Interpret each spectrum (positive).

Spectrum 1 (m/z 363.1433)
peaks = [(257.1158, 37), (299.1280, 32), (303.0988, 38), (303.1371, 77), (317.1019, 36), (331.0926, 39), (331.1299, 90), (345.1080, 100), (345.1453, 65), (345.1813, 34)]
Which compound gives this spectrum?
Mass differences fit C2H6O to 317.1019, CH2O2 + H2O to 299.1280. No confident formula. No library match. RT = 6.1 min

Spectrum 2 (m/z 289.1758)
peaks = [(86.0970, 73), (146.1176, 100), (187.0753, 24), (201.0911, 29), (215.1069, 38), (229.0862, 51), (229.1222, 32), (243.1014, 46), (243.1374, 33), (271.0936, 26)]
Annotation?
Composition C13H25N2O5+; not identified further. A better scan would help confirm this. RT = 6.2 min

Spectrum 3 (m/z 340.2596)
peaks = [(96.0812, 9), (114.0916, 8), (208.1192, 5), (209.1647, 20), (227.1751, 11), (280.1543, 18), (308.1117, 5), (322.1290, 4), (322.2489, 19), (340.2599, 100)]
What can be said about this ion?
Best ion formula, uncertain: C18H34N3O3+. RT = 6.2 min

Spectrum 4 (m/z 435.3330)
peaks = [(96.0812, 5, "C6H10N+"), (113.1076, 7, "C6H13N2+"), (114.0916, 31, "C6H12NO+"), (208.1807, 4, "C12H22N3+"), (209.1648, 46, "C12H21N2O+"), (226.1913, 17, "C12H24N3O+"), (321.2646, 4), (322.2487, 45, "C18H32N3O2+"), (339.2755, 6, "C18H35N4O2+"), (435.3329, 100, "C24H43N4O3+ (precursor)")]
Annotation?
Best ion formula, uncertain: C24H43N4O3+. RT = 6.2 min

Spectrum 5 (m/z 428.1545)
peaks = [(124.0757, 37), (272.0916, 37), (303.3470, 43), (368.1540, 38), (393.1183, 38, "C19H21O9+"), (396.1266, 65), (400.1414, 39), (410.1398, 36), (410.1732, 100), (411.1282, 40)]
Annotation?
Best ion formula, uncertain: C19H26NO10+. This spectrum alone may not be enough to confirm it. RT = 6.2 min

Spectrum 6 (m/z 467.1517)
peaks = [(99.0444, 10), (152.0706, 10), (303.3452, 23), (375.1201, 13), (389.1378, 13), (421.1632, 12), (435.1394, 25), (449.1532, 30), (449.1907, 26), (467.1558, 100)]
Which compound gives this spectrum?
Fragments with one fitting formula: 99.0444 C5H7O2+. No confident formula. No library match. RT = 6.2 min

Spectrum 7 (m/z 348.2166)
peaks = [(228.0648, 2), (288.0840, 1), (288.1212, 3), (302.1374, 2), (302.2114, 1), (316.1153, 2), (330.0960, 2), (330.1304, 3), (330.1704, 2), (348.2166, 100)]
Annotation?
Mass differences fit CH2O2 to 302.2114. No confident formula. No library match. RT = 6.2 min

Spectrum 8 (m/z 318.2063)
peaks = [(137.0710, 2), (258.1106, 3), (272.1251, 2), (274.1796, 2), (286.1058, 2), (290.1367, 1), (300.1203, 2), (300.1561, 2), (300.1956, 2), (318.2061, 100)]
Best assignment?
Best ion formula, uncertain: C19H28NO3+. RT = 6.2 min

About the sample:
Listed for the study as a whole: Synechococcus, environmental samples
MS platform: Orbitrap QExactive HF
Preparation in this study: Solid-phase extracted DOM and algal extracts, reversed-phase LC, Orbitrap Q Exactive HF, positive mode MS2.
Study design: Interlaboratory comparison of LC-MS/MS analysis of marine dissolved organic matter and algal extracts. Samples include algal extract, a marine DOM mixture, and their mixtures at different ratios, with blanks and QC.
Material: mixture of algal extract and marine DOM
Study: DOM Interlab-LCMS 2021 - lab15
